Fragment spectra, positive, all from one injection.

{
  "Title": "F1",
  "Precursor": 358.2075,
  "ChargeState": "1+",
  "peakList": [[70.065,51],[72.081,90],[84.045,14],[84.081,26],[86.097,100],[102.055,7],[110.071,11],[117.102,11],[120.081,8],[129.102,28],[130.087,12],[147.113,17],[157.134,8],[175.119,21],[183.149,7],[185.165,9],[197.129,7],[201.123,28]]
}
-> Fragments with one fitting formula: 157.134 C8H17N2O+, 147.113 C6H15N2O2+, 130.087 C6H12NO2+, 129.102 C6H13N2O+, 120.081 C8H10N+, 117.102 C5H13N2O+, 110.071 C5H8N3+, 102.055 C4H8NO2+, 86.097 C5H12N+, 84.081 C5H10N+, 84.045 C4H6NO+, 72.081 C4H10N+, 70.065 C4H8N+. Commonly read as 86.097 (leucine or isoleucine immonium), 84.081 (lysine or pipecolate immonium), 70.065 (proline immonium), though other structures fit. RT 2.3 min.

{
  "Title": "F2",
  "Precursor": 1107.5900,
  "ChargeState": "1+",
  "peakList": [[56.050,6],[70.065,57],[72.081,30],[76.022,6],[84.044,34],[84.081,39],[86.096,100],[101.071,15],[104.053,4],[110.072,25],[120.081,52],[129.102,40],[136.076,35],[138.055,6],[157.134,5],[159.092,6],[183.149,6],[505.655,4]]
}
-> Fragments with one fitting formula: 159.092 C10H11N2+, 157.134 C8H17N2O+, 138.055 C7H8NO2+, 136.076 C8H10NO+, 129.102 C6H13N2O+, 120.081 C8H10N+, 110.072 C5H8N3+, 101.071 C4H9N2O+, 86.096 C5H12N+, 84.081 C5H10N+, 84.044 C4H6NO+, 72.081 C4H10N+, 70.065 C4H8N+, 56.050 C3H6N+. Commonly read as 136.076 (tyrosine immonium), 120.081 (phenylalanine immonium), 110.072 (histidine immonium), though other structures fit. RT 5.2 min.

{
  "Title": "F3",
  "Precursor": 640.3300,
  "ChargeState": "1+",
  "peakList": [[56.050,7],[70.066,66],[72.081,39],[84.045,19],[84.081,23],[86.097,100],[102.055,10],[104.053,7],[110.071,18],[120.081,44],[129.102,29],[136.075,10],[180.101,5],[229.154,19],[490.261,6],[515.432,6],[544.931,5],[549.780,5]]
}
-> Fragments with one fitting formula: 129.102 C6H13N2O+, 120.081 C8H10N+, 110.071 C5H8N3+, 102.055 C4H8NO2+, 86.097 C5H12N+, 84.081 C5H10N+, 84.045 C4H6NO+, 72.081 C4H10N+, 70.066 C4H8N+, 56.050 C3H6N+. Commonly read as 120.081 (phenylalanine immonium), 110.071 (histidine immonium), 86.097 (leucine or isoleucine immonium), though other structures fit. RT 4.2 min.

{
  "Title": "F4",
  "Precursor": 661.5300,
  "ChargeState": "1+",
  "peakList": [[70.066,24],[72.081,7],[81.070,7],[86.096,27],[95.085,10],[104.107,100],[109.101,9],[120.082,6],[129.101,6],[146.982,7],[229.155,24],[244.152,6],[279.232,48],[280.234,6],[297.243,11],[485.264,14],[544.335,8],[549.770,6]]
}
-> Fragments with one fitting formula: 109.101 C8H13+, 104.107 C5H14NO+, 95.085 C7H11+, 86.096 C5H12N+, 81.070 C6H9+, 72.081 C4H10N+, 70.066 C4H8N+. Commonly read as 104.107 (choline), 86.096 (leucine or isoleucine immonium), 70.066 (proline immonium), though other structures fit. RT 6.4 min.

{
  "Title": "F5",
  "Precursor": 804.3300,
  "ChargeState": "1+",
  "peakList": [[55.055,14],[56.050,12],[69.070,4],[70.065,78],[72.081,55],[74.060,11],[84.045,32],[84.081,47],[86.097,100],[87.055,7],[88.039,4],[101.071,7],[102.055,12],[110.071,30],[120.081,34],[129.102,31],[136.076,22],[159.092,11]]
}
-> Fragments with one fitting formula: 159.092 C10H11N2+, 136.076 C8H10NO+, 129.102 C6H13N2O+, 120.081 C8H10N+, 110.071 C5H8N3+, 102.055 C4H8NO2+, 101.071 C4H9N2O+, 87.055 C3H7N2O+, 86.097 C5H12N+, 84.081 C5H10N+, 84.045 C4H6NO+, 74.060 C3H8NO+, 72.081 C4H10N+, 70.065 C4H8N+, 56.050 C3H6N+, 55.055 C4H7+. Commonly read as 136.076 (tyrosine immonium), 120.081 (phenylalanine immonium), 110.071 (histidine immonium), though other structures fit. RT 4.8 min.

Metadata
Species: Mus musculus
Instrument: Q Exactive
Method: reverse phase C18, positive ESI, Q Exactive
Extract: methanol-water (1:1)
Material: colon
Study: ABX 3D Mouse Plates 1-16
